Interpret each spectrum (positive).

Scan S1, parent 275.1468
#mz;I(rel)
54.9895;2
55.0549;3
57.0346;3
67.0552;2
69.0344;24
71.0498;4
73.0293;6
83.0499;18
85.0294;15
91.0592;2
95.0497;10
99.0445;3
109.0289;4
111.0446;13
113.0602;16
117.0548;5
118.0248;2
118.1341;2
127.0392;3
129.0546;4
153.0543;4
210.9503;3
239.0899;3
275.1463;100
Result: Small ions: 118.1341 C5H16N3+, 95.0497 C6H7O+, 83.0499 C5H7O+, 71.0498 C4H7O+, 55.0549 C4H7+. No confident formula. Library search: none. It comes off at 2.2 min.

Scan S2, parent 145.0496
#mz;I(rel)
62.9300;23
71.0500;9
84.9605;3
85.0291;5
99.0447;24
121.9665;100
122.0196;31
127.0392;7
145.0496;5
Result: Composition C6H9O4+; not identified further. Some main peaks are unassigned, so the spectrum may be mixed. It comes off at 2.1 min.

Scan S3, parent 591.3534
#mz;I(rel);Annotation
57.0344;3;C3H5O+
69.0343;7;C4H5O+
69.0708;3;C5H9+
81.0706;4;C6H9+
85.0292;17;C4H5O2+
85.0655;5;C5H9O+
87.0447;4;C4H7O2+
97.0289;8;C5H5O2+
105.0706;3;C8H9+
107.0862;4;C8H11+
121.0655;3;C8H9O+
121.1017;3;C9H13+
125.0963;12;C8H13O+
127.0392;5;C6H7O3+
131.0860;3;C10H11+
139.1122;2;C9H15O+
145.0498;4;C6H9O4+
145.1016;7;C11H13+
147.1173;3;C11H15+
157.1014;7;C12H13+
159.1170;4;C12H15+
211.1485;4;C16H19+
295.2061;5;C21H27O+
313.2162;2;C21H29O2+
393.2774;6;
411.2874;3;
573.3424;23;C33H49O8+ (loss of H2O)
591.3530;100;precursor
Result: Ion C33H51O9+, likely [M+H]+ of C33H50O9; structure open. Estimated probability 0.90. It comes off at 2.1 min.

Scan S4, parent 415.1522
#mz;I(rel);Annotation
57.0707;10;C4H9+
69.0341;13;C4H5O+
69.0708;14;C5H9+
79.0549;12;C6H7+
81.0707;39;C6H9+
107.0862;28;C8H11+
109.1017;35;C8H13+
125.0964;87;C8H13O+
127.1119;18;C8H15O+
131.0859;15;C10H11+
133.1018;19;C10H13+
145.1010;34;C11H13+
152.8568;13;
159.1172;30;C12H15+
173.1339;11;
187.1013;11;
213.1638;33;C16H21+
253.1958;32;C19H25+
270.7310;13;
271.2055;100;C19H27O+
397.3108;40;
Result: [M+K]+ of C21H28O6; a weak lead is Bisphenol A bis(2,3-dihydroxypropyl) ether, CC(C)(c1ccc(OCC(O)CO)cc1)c1ccc(OCC(O)CO)cc1 or something close to it. This ion alone may not settle the call. Estimated probability 0.51. It comes off at 2.4 min.

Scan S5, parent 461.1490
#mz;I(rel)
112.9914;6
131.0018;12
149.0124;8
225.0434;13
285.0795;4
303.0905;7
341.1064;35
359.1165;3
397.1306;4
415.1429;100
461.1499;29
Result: Losses from the precursor: CH2O2 to 415.1429. Formula candidates: C21H25N4O6S+, score 0.48. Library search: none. It comes off at 2.3 min.

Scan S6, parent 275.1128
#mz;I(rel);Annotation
55.0552;12;C4H7+
57.0344;23;C3H5O+
67.0551;17;C5H7+
69.0344;99;C4H5O+
71.0137;15;C3H3O2+
71.0500;22;C4H7O+
73.0293;35;C3H5O2+
83.0499;100;C5H7O+
85.0291;91;C4H5O2+
85.0655;8;C5H9O+
87.0447;8;C4H7O2+
95.0498;45;C6H7O+
99.0446;21;C5H7O2+
101.0604;11;C5H9O2+
109.0289;20;C6H5O2+
111.0446;71;C6H7O2+
113.0602;72;C6H9O2+
117.0550;21;C5H9O3+
127.0391;11;C6H7O3+
129.0550;34;C6H9O3+
153.0547;17;C8H9O3+
157.0495;9;C7H9O4+
183.0657;10;C9H11O4+ (loss of C3H8O3)
201.0762;14;C9H13O5+ (loss of C3H6O2)
213.0753;8;C10H13O5+ (loss of C2H6O2)
239.0911;8;C12H15O5+ (loss of 2 H2O)
257.1010;9;
275.1126;31;precursor
Result: Ion formula probably C12H19O7+. Estimated probability 0.73. It comes off at 2.1 min.

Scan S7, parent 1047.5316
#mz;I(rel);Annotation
81.0706;5;C6H9+
83.0498;6;C5H7O+
85.0292;100;C4H5O2+
95.0863;5;C7H11+
97.0292;13;C5H5O2+
97.0655;4;C6H9O+
109.0652;9;C7H9O+
109.1016;8;C8H13+
111.0448;6;C6H7O2+
115.0758;10;C6H11O2+
121.1012;7;C9H13+
127.0393;8;C6H7O3+
129.0551;26;C6H9O3+
133.1019;5;C10H13+
145.0495;5;C6H9O4+
147.0654;13;C6H11O4+
147.1173;7;C11H15+
157.1015;12;C12H13+
159.1174;6;C12H15+
253.1952;34;C19H25+
271.2056;28;C19H27O+
309.1158;5;
397.3106;10;C27H41O2+
415.3206;27;C27H43O3+
577.3739;6;C33H53O8+
723.4329;7;C39H63O12+
885.4798;7;
1047.5348;19;precursor
Result: Ion C51H83O22+, likely [M+H-H2O]+ of C51H84O23; structure open. Estimated probability 0.93. It comes off at 2.2 min.
Candidates for C51H84O23 [M+H-H2O]+, with the chance of each: CC(CCC1(O)OC2CC3C4CC=C5CC(OC6OC(COC7OC(CO)C(O)C(O)C7O)C(O)C(O)C6OC6OC(C)C(O)C(O)C6O)CCC5(C)C4CCC3(C)C2C1C)COC1OC(CO)C(O)C(O)C1O 0.07; Protodeltonin, CC(CCC1(O)OC2CC3C4CC=C5CC(OC6OC(CO)C(OC7OC(CO)C(O)C(O)C7O)C(O)C6OC6OC(C)C(O)C(O)C6O)CCC5(C)C4CCC3(C)C2C1C)COC1OC(CO)C(O)C(O)C1O 0.04; something else 0.89

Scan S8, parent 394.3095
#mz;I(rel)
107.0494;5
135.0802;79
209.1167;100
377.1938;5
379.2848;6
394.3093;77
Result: Formula candidates: C20H45NO4P+, score 0.22. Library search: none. It comes off at 2.5 min.

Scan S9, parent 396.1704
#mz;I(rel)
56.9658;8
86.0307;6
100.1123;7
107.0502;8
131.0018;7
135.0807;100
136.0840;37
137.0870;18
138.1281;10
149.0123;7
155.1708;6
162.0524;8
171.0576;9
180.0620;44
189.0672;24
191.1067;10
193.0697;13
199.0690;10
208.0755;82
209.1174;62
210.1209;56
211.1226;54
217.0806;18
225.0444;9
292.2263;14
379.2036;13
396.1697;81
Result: Small ions: 138.1281 C9H16N+, 135.0807 C9H11O+, 100.1123 C6H14N+. No confident formula. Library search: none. It comes off at 2.4 min.

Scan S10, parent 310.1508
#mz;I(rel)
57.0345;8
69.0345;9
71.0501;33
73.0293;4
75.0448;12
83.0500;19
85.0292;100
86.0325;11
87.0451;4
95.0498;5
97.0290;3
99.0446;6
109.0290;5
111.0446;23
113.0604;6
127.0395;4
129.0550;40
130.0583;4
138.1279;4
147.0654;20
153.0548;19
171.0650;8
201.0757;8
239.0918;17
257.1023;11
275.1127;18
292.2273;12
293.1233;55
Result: Formula candidates: C12H24NO8+, score 0.60. Top candidate: [M+NH4]+ of C12H20O8. Under C12H24NO8+: fragments: 293.1233 C12H21O8+, 275.1127 C12H19O7+, 257.1023 C12H17O6+, 239.0918 C12H15O5+, 201.0757 C9H13O5+, 153.0548 C8H9O3+, 147.0654 C6H11O4+, 129.0550 C6H9O3+, 127.0395 C6H7O3+, 113.0604 C6H9O2+, 111.0446 C6H7O2+, 109.0290 C6H5O2+, 99.0446 C5H7O2+, 95.0498 C6H7O+, 85.0292 C4H5O2+, 83.0500 C5H7O+, 75.0448 C3H7O2+, 73.0293 C3H5O2+, 71.0501 C4H7O+, 69.0345 C4H5O+, 57.0345 C3H5O+. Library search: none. It comes off at 2.2 min.

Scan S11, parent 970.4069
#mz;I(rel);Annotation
118.0866;2;C5H12NO2+
126.0610;2;
171.0925;2;C11H11N2+
188.0685;2;
297.1212;2;
322.1837;2;C10H24N7O5+
327.1338;2;
342.1451;4;
358.1765;2;
366.1424;3;
368.1591;2;
411.1652;10;
413.1790;4;
442.8829;2;
483.2018;2;
515.8024;2;
520.2191;4;
538.2440;3;
554.2411;7;
566.2204;3;
582.2339;14;
599.2604;4;
616.6664;2;
713.2805;2;
738.3320;2;
784.3273;9;
942.4058;2;
970.4073;100;precursor
Result: Ion C49H57N9NaO11+, likely [M+Na]+ of C49H57N9O11; structure open. This ion alone may not settle the call. Estimated probability 0.83. It comes off at 2.4 min.

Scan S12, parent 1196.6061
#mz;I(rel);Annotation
85.0291;19;C4H5O2+
129.0545;8;C6H9O3+
157.1014;3;
213.1634;12;C16H21+
251.1794;4;
395.2944;4;
413.3039;9;C27H41O3+
721.4115;3;
849.4584;3;
867.4725;100;C45H71O16+
Result: Ion C56H94NO26+, likely [M+NH4]+ of C56H90O26; structure open. Estimated probability 0.89. It comes off at 2.0 min.

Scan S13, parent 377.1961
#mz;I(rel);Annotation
107.0497;10;C7H7O+
135.0806;100;C9H11O+
209.1174;64;C12H17O3+ (*C(C)(C)c1ccc(OCC(O)CO)cc1)
Result: [M+H]+ of C21H28O6, probably Bisphenol A bis(2,3-dihydroxypropyl) ether, CC(C)(c1ccc(OCC(O)CO)cc1)c1ccc(OCC(O)CO)cc1. Likely class: Benzene and substituted derivatives. Estimated probability 0.85. It comes off at 2.4 min.
Candidates for C21H28O6 [M+H]+, with the chance of each: Bisphenol A bis(2,3-dihydroxypropyl) ether, CC(C)(c1ccc(OCC(O)CO)cc1)c1ccc(OCC(O)CO)cc1 0.85; something else 0.15

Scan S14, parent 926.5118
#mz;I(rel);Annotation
70.0659;6;C4H8N+
71.0501;18;C4H7O+
83.0498;5;C5H7O+
84.0816;33;C5H10N+
85.0291;28;C4H5O2+
98.0970;4;C6H12N+
107.0862;4;C8H11+
109.0653;24;C7H9O+
114.0918;9;C6H12NO+
121.1015;11;C9H13+
123.0807;7;C8H11O+
126.0916;27;C7H12NO+
129.0550;7;C6H9O3+
145.1017;16;C11H13+
162.1275;4;C11H16N+
163.1119;100;C11H15O+
213.1645;7;C16H21+
222.1490;46;C13H20NO2+
224.1643;4;
251.1793;13;C19H23+
418.3102;6;C29H40NO+
436.3213;32;C29H42NO2+
454.3320;21;C29H44NO3+
472.3419;7;C29H46NO4+
616.3842;7;C35H54NO8+
762.4371;4;
780.4444;6;
908.4990;9;C47H74NO16+ (loss of H2O)
Result: Ion C47H76NO17+, likely [M+H]+ of C47H75NO17; structure open. Likely class: Steroids and steroid derivatives. Estimated probability 0.82. It comes off at 2.4 min.

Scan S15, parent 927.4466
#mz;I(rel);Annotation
70.0659;69;C4H8N+
72.0817;7;C4H10N+
95.0610;17;C5H7N2+
112.0871;18;C5H10N3+
113.0714;4;C5H9N2O+
115.0872;6;C5H11N2O+
120.0812;33;C8H10N+
127.0869;4;C6H11N2O+
140.0822;4;C6H10N3O+
144.0805;4;C10H10N+
159.0913;10;C10H11N2+
169.0767;7;C11H9N2+
170.0609;4;C11H8NO+
175.1196;4;C6H15N4O2+
181.0969;23;C9H13N2O2+
182.0933;4;C8H12N3O2+
184.1088;7;C8H14N3O2+
188.0703;13;C11H10NO2+
209.0909;9;C8H11N5O2+•
212.1033;7;C9H14N3O3+
281.1612;5;C13H21N4O3+
306.1566;8;C14H20N5O3+
309.1569;7;
344.1725;5;C17H22N5O3+
496.2216;4;
538.2411;7;
741.3643;4;
927.4467;100;precursor
Result: Ion formula probably C45H59N12O10+. Estimated probability 0.69. It comes off at 2.0 min.

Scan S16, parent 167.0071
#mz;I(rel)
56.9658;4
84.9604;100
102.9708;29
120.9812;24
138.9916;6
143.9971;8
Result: Likely inorganic or metal-containing ion. Estimated probability 0.80. It comes off at 2.2 min.

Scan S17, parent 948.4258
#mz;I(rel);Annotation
70.0660;12;C4H8N+
72.0816;10;C4H10N+
91.0548;6;C7H7+
120.0811;91;C8H10N+
127.0866;6;C6H11N2O+
130.0653;47;C9H8N+
136.0759;54;C8H10NO+
146.0603;20;C9H8NO+
159.0919;29;C10H11N2+
169.0765;10;C11H9N2+
170.0598;9;C11H8NO+
181.0974;12;C9H13N2O2+
188.0707;100;C11H10NO2+
205.0974;61;C11H13N2O2+
209.0927;6;C10H13N2O3+
215.0818;17;C12H11N2O2+
229.1335;24;C14H17N2O+
257.1284;44;C15H17N2O2+
276.1343;5;C14H18N3O3+
281.1282;5;C17H17N2O2+
285.1235;22;C16H17N2O3+
302.1501;26;C16H20N3O3+
314.1494;10;
373.1871;16;
516.2579;8;
560.2509;38;
577.2761;7;
948.4246;21;precursor
Result: Ion C49H58N9O11+, likely [M+H]+ of C49H57N9O11; structure open. Estimated probability 0.89. It comes off at 2.4 min.

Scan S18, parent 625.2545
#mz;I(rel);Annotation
91.0549;5;C7H7+
93.0705;6;C7H9+
121.0652;100;C8H9O+
164.0705;10;C9H10NO2+
201.0547;91;C12H9O3+
233.0595;3;
237.0915;5;C16H13O2+
247.0755;3;
263.0708;6;C17H11O3+
265.0869;22;C17H13O3+
280.0732;5;
282.0888;28;C17H14O4+•
291.0655;17;C18H11O4+
297.1129;30;C18H17O4+
323.0915;62;C19H15O5+
364.1212;9;
460.1770;32;C27H26NO6+
488.1708;99;C28H26NO7+
625.2577;11;precursor
Result: [M+H]+ of C36H36N2O8; a weak lead is Cannabisin D, COc1cc(C2c3cc(O)c(OC)cc3C=C(C(=O)NCCc3ccc(O)cc3)C2C(=O)NCCc2ccc(O)cc2)ccc1O or something close to it. Estimated probability 0.52. It comes off at 2.3 min.
Candidates for C36H36N2O8 [M+H]+, with the chance of each: Cannabisin D, COc1cc(C2c3cc(O)c(OC)cc3C=C(C(=O)NCCc3ccc(O)cc3)C2C(=O)NCCc2ccc(O)cc2)ccc1O 0.32; COc1cc(C2c3cc(O)c(OC)cc3C(=CC(=O)NCCc3ccc(O)cc3)C2C(=O)NCCc2ccc(O)cc2)ccc1O 0.08; Grossamide or its isomer, COc1cc(C2Oc3c(OC)cc(C=CC(=O)NCCc4ccc(O)cc4)cc3C2C(=O)NCCc2ccc(O)cc2)ccc1O 0.06; Heliotropamide, COc1cc(C=C2C(=O)N(CCc3ccc(O)cc3)C(c3ccc(O)c(OC)c3)C2C(=O)NCCc2ccc(O)cc2)ccc1O 0.03; COc1cc(C=C(C(=O)NCCc2ccc(O)cc2)C(=Cc2ccc(O)c(OC)c2)C(=O)NCCc2ccc(O)cc2)ccc1O 0.03; something else 0.48

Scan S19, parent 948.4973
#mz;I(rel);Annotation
70.0662;7;C4H8N+
72.0818;7;C4H10N+
91.0551;3;C7H7+
120.0812;48;C8H10N+
130.0653;26;C9H8N+
136.0760;32;C8H10NO+
146.0600;11;C9H8NO+
159.0918;19;
169.0770;6;
170.0611;4;C11H8NO+
181.0978;8;
188.0707;54;C11H10NO2+
205.0974;31;
209.0928;4;
215.0832;7;
229.1336;13;
232.1100;4;C15H15NNa+
257.1287;24;
276.1362;3;C17H19NNaO+
281.1301;4;
285.1237;11;
302.1501;14;C16H23NaO4+•
314.1520;7;C20H21NNaO+
373.1901;8;C21H27NO5+•
516.2641;4;
560.2531;15;C20H43NNaO15+
577.2812;6;
948.4938;100;precursor
Result: Ion formula probably C47H75NNaO17+. This ion alone may not settle the call. Estimated probability 0.75. It comes off at 2.4 min.

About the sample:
Organism or sample type: Solanum tuberosum
Acquired on: Orbitrap
Study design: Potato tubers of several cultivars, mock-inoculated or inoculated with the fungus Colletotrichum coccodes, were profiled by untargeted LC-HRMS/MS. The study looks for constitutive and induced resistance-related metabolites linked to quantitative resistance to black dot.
This injection: material: tuber skin (periderm); extract: methanol with 1% acetic acid
